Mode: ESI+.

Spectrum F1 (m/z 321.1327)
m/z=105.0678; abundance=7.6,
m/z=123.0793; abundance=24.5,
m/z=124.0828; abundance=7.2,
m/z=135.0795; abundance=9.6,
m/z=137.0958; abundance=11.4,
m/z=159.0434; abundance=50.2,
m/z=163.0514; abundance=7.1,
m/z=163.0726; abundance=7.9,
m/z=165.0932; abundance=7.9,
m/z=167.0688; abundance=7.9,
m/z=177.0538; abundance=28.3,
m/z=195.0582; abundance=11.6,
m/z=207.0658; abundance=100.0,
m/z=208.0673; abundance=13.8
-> [M+H]+ of C17H20O6; probably mycophenolic acid, COc1c(C)c2c(c(O)c1CC=C(C)CCC(=O)O)C(=O)OC2 or a near isomer. Class: Isocoumarans. Estimated probability 0.74. Retention time: 4.0 min.
Chance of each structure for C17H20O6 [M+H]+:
- COc1c(C)c2c(c(O)c1CC=CCCCC(=O)O)C(=O)OC2 (0.22)
- mycophenolic acid, COc1c(C)c2c(c(O)c1CC=C(C)CCC(=O)O)C(=O)OC2 (0.15)
- COc1c(C)c2c(c(O)c1CCC(C)=CCC(=O)O)C(=O)OC2 (0.05)
- COc1c(CC=C(C)CCC(=O)O)c(O)c(C)c2c1C(=O)OC2 (0.04)
- COc1c(C)c2c(c(O)c1CC=C(C)CCC(=O)O)CC(=O)O2 (0.04)
- something else (0.50)
Peak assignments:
- 207.0658 C11H11O4+ (loss of C6H10O2)
- 177.0538 C10H9O3+ (loss of C7H12O3)
- 167.0688 C9H11O3+ (loss of C8H10O3)
- 159.0434 C10H7O2+ (loss of C7H14O4)
- 137.0958 C9H13O+ (loss of C8H8O5)
- 135.0795 C9H11O+ (loss of C8H10O5)

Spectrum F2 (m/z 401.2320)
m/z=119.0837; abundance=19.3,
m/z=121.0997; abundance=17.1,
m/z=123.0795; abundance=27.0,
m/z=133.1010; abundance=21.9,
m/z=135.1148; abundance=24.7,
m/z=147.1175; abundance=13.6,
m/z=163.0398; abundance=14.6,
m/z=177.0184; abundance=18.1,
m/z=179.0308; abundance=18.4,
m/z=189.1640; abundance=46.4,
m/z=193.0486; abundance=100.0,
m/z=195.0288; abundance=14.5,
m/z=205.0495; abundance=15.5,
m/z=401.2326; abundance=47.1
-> Likely formula C24H32O5 ([M+H]+, ion C24H33O5+). Estimated probability 0.81. Retention time: 4.7 min.
Peak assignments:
- 401.2326 C24H33O5+ precursor
- 205.0495 C11H9O4+ (loss of C13H24O)
- 195.0288 C9H7O5+
- 193.0486 C10H9O4+
- 189.1640 C14H21+
- 177.0184 C9H5O4+
- 147.1175 C11H15+
- 133.1010 C10H13+
- 121.0997 C9H13+

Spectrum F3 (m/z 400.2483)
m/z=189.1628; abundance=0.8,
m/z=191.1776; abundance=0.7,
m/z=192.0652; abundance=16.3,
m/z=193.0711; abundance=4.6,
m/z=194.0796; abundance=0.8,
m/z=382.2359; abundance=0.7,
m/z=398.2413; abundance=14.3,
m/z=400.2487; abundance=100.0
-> Likely formula C24H33NO4 ([M+H]+, ion C24H34NO4+). Retention time: 4.4 min.

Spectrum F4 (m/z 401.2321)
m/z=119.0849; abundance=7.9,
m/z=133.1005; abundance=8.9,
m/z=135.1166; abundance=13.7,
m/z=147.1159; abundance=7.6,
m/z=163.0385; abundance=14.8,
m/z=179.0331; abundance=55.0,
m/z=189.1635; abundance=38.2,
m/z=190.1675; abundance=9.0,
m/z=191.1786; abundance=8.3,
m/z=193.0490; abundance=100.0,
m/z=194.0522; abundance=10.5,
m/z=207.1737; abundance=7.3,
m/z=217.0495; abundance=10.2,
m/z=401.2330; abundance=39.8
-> Likely formula C24H32O5 ([M+H]+, ion C24H33O5+). Estimated probability 0.86. Retention time: 4.7 min.
Peak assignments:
- 401.2330 C24H33O5+ precursor
- 217.0495 C12H9O4+ (loss of C12H24O)
- 207.1737 C14H23O+ (loss of C10H10O4)
- 193.0490 C10H9O4+
- 191.1786 C14H23+
- 189.1635 C14H21+
- 179.0331 C9H7O4+
- 163.0385 C9H7O3+
- 147.1159 C11H15+
- 135.1166 C10H15+
- 133.1005 C10H13+
- 119.0849 C9H11+

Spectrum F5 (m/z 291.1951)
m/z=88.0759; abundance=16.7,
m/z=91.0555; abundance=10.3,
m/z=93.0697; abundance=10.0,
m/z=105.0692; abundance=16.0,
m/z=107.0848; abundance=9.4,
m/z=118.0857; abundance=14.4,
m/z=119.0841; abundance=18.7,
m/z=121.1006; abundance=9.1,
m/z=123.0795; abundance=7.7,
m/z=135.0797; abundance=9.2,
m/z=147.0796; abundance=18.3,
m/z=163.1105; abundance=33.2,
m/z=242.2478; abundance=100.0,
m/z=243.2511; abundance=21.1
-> The ion is C18H27O3+. Some main peaks are unassigned, so the spectrum may be mixed. Retention time: 4.1 min.

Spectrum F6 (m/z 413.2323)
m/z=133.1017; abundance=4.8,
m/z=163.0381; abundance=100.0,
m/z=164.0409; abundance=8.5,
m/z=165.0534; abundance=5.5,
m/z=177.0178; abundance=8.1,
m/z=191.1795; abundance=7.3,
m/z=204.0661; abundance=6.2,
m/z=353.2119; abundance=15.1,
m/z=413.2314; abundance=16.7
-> [M+H-H2O]+ of C25H34O6; a weak lead is Stachybotrysin B, CC(=O)OC1CCC2(C)C(CCC(C)C23Cc2c(O)cc(CO)c(C=O)c2O3)C1(C)C or something close to it. Estimated probability 0.59. Retention time: 4.8 min.
Chance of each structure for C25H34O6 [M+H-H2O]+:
- Stachybotrysin B, CC(=O)OC1CCC2(C)C(CCC(C)C23Cc2c(O)cc(CO)c(C=O)c2O3)C1(C)C (0.06)
- Myrothecisin C, CC(=O)OC1CC=C2C(CCC(C)C2(C)Cc2c(O)cc(CO)c(C=O)c2O)C1(C)C (0.05)
- something else (0.89)
Peak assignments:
- 413.2314 C25H33O5+ precursor
- 353.2119 C23H29O3+ (loss of C2H4O2)
- 191.1795 C14H23+
- 177.0178 C9H5O4+
- 165.0534 C9H9O3+
- 163.0381 C9H7O3+
- 133.1017 C10H13+

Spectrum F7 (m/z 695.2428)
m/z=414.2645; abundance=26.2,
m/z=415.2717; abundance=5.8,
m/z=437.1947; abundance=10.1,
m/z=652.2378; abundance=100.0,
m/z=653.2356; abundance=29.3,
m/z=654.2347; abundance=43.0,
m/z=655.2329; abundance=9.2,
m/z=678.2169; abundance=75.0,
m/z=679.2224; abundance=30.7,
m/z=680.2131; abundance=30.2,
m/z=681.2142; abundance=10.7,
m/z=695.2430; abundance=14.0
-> Losses from the precursor: NH3 to 678.2169, HNCO to 652.2378. Tentative formulas, best first: C30H39N4O15+ (score 0.15, explains 91%); C33H40N2NaO13+ (score 0.09, explains 91%). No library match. Retention time: 4.6 min.

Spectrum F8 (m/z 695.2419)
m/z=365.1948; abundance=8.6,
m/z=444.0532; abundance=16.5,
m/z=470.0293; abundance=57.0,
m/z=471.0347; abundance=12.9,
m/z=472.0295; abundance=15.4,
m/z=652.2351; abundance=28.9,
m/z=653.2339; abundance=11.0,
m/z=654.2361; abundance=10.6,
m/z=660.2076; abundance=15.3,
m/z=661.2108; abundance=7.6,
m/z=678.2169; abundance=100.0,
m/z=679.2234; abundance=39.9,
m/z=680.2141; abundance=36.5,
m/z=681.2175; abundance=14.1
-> Losses from the precursor: NH3 to 678.2169, HNCO to 652.2351. Tentative formulas, best first: C30H39N4O15+ (score 0.60, explains 91%); C36H42BrF2N4O3+ (score 0.09, explains 97%). Assuming C30H39N4O15+: fragment formulas: 678.2169 C30H36N3O15+, 652.2351 C29H38N3O14+, 470.0293 C16H12N3O14+. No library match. Retention time: 4.3 min.

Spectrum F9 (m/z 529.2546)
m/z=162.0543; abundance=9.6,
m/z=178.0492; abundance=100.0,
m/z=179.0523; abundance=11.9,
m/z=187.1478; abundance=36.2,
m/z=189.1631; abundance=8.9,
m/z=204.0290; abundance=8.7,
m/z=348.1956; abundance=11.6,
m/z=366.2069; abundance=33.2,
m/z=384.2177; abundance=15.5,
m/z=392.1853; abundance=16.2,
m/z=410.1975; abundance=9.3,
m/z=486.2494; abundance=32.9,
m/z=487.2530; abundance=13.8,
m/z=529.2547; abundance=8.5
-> Losses from the precursor: HNCO to 486.2494. Tentative formulas, best first: C28H37N2O8+ (score 0.36, explains 95%). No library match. Retention time: 4.0 min.

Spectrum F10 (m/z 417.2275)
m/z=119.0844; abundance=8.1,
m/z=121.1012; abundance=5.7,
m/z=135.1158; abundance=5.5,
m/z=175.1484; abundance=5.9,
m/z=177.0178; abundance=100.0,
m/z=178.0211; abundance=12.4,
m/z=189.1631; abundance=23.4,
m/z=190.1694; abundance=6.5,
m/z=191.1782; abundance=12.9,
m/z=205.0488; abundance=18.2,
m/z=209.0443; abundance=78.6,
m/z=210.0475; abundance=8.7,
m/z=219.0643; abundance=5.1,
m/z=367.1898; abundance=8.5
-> Likely formula C24H32O6 ([M+H]+, ion C24H33O6+). Estimated probability 0.79. Retention time: 4.7 min.
Chance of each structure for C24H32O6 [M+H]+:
- Stachartin G, COC1OC(=O)c2c1cc(O)c1c2OC2(C1)C(C)CCC1C(C)(C)C(O)CCC12C (0.26)
- something else (0.74)
Peak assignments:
- 367.1898 C23H27O4+ (loss of CH6O2)
- 219.0643 C12H11O4+ (loss of C12H22O2)
- 209.0443 C10H9O5+
- 205.0488 C11H9O4+
- 191.1782 C14H23+
- 189.1631 C14H21+
- 177.0178 C9H5O4+
- 175.1484 C13H19+
- 135.1158 C10H15+
- 121.1012 C9H13+
- 119.0844 C9H11+

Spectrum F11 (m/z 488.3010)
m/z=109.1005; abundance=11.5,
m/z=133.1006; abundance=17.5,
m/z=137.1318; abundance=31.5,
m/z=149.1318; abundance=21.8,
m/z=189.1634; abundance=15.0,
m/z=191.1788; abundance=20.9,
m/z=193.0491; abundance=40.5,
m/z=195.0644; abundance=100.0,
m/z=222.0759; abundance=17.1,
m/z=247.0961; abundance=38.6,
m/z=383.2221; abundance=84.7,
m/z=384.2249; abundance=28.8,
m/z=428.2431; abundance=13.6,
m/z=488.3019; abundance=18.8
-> Likely formula C28H41NO6 ([M+H]+, ion C28H42NO6+). Estimated probability 0.80. Retention time: 4.0 min.
Peak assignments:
- 488.3019 C28H42NO6+ precursor
- 428.2431 C25H34NO5+ (loss of C3H8O)
- 383.2221 C24H31O4+ (loss of C4H11NO2)
- 247.0961 C14H15O4+
- 222.0759 C11H12NO4+
- 195.0644 C10H11O4+
- 193.0491 C10H9O4+
- 191.1788 C14H23+
- 189.1634 C14H21+
- 149.1318 C11H17+
- 137.1318 C10H17+
- 133.1006 C10H13+
- 109.1005 C8H13+

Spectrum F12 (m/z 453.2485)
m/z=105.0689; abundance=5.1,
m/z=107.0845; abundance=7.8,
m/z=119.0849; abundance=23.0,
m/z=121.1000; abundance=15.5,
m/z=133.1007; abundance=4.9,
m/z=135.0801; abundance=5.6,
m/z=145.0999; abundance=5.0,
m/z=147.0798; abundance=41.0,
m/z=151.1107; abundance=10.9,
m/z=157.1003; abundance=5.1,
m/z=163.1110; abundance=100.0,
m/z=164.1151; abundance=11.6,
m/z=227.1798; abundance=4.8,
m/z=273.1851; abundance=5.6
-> Likely formula C24H36O8 ([M+H]+, ion C24H37O8+). Estimated probability 0.85. Retention time: 4.1 min.
Peak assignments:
- 273.1851 C18H25O2+ (loss of C6H12O6)
- 227.1798 C17H23+
- 163.1110 C11H15O+
- 157.1003 C12H13+
- 151.1107 C10H15O+
- 147.0798 C10H11O+
- 145.0999 C11H13+
- 135.0801 C9H11O+
- 133.1007 C10H13+
- 121.1000 C9H13+
- 119.0849 C9H11+
- 107.0845 C8H11+
- 105.0689 C8H9+

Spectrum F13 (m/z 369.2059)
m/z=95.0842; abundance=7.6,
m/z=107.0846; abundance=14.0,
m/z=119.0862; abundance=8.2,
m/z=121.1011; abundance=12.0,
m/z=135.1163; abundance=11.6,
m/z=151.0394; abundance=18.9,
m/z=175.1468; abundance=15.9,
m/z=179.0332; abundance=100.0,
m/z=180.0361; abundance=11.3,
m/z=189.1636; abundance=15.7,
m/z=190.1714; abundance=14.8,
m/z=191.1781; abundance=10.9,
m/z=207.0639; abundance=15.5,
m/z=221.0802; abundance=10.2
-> [M+H-H2O]+ of C23H30O5; probably Stachybotrane A, CC1CCC2C(C)(C)C(O)CCC2(C)C12Cc1c(O)cc3c(c1O2)COC3=O or a near isomer. Estimated probability 0.74. Retention time: 4.7 min.
Chance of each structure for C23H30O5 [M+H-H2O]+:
- Stachybotrane A, CC1CCC2C(C)(C)C(O)CCC2(C)C12Cc1c(O)cc3c(c1O2)COC3=O (0.37)
- Stachartin B, CC1CCC2C(C)(C)C(O)CCC2(C)C12Cc1c(O)cc3c(c1O2)C(=O)OC3 (0.07)
- Stachybotrydial, CC1CCC2C(C)(C)C(O)CCC2(C)C12Cc1c(O)cc(C=O)c(C=O)c1O2 (0.06)
- something else (0.50)
Peak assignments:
- 221.0802 C12H13O4+ (loss of C11H16)
- 207.0639 C11H11O4+ (loss of C12H18)
- 191.1781 C14H23+ (loss of C9H6O4)
- 190.1714 C14H22+•
- 189.1636 C14H21+ (loss of C9H8O4)
- 179.0332 C9H7O4+ (loss of C14H22)
- 175.1468 C13H19+ (loss of C10H10O4)
- 151.0394 C8H7O3+
- 135.1163 C10H15+
- 121.1011 C9H13+
- 119.0862 C9H11+
- 107.0846 C8H11+
- 95.0842 C7H11+

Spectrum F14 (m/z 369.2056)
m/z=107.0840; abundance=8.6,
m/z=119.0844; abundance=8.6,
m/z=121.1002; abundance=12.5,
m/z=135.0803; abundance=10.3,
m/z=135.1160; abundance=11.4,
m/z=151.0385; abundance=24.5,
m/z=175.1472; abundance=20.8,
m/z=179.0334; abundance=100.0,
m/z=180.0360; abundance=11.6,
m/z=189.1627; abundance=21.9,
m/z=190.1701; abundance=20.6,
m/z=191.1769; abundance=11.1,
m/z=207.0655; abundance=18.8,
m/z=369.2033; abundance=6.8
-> [M+H-H2O]+ of C23H30O5; probably Stachybotrane A, CC1CCC2C(C)(C)C(O)CCC2(C)C12Cc1c(O)cc3c(c1O2)COC3=O or a near isomer. Estimated probability 0.75. Retention time: 4.6 min.
Chance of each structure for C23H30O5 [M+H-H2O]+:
- Stachybotrane A, CC1CCC2C(C)(C)C(O)CCC2(C)C12Cc1c(O)cc3c(c1O2)COC3=O (0.37)
- Stachartin B, CC1CCC2C(C)(C)C(O)CCC2(C)C12Cc1c(O)cc3c(c1O2)C(=O)OC3 (0.07)
- Stachybotrydial, CC1CCC2C(C)(C)C(O)CCC2(C)C12Cc1c(O)cc(C=O)c(C=O)c1O2 (0.06)
- something else (0.50)
Peak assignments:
- 369.2033 C23H29O4+ precursor
- 207.0655 C11H11O4+ (loss of C12H18)
- 190.1701 C14H22+•
- 189.1627 C14H21+ (loss of C9H8O4)
- 179.0334 C9H7O4+ (loss of C14H22)
- 175.1472 C13H19+ (loss of C10H10O4)
- 151.0385 C8H7O3+
- 135.1160 C10H15+
- 135.0803 C9H11O+
- 121.1002 C9H13+
- 119.0844 C9H11+
- 107.0840 C8H11+

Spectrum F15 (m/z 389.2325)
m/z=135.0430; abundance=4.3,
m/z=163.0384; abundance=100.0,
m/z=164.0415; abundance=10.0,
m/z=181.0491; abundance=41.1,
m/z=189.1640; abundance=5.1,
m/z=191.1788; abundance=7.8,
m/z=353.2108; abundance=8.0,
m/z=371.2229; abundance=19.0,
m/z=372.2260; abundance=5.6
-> [M+H]+ of C23H32O5; a weak lead is Mer-NF5003E, CC1CCC2C(C)(C)C(O)CCC2(C)C12Cc1c(O)cc(CO)c(C=O)c1O2 or something close to it. Estimated probability 0.62. Retention time: 4.4 min.
Chance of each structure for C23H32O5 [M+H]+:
- Mer-NF5003E, CC1CCC2C(C)(C)C(O)CCC2(C)C12Cc1c(O)cc(CO)c(C=O)c1O2 (0.36)
- Myrothecisin D, CC1CCC2C(=CCC(O)C2(C)C)C1(C)Cc1c(O)cc(CO)c(C=O)c1O (0.19)
- CC1CCC2C(C)(C)C(O)CCC2(C)C12Cc1c(cc(CO)c(C=O)c1O)O2 (0.13)
- something else (0.32)
Peak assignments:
- 371.2229 C23H31O4+ (loss of H2O)
- 353.2108 C23H29O3+ (loss of 2 H2O)
- 191.1788 C14H23+ (loss of C9H10O5)
- 189.1640 C14H21+
- 181.0491 C9H9O4+
- 163.0384 C9H7O3+
- 135.0430 C8H7O2+

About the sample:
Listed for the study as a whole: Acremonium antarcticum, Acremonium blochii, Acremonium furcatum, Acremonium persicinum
Mass spectrometer: impact HD
Preparation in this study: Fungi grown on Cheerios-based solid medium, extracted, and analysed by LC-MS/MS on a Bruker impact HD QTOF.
Medium: Cheerios-based medium
Material: fungal culture extract
Data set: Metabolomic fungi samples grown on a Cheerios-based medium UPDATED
Keywords: Metabolomic, fungi, Microbes, Cheerios
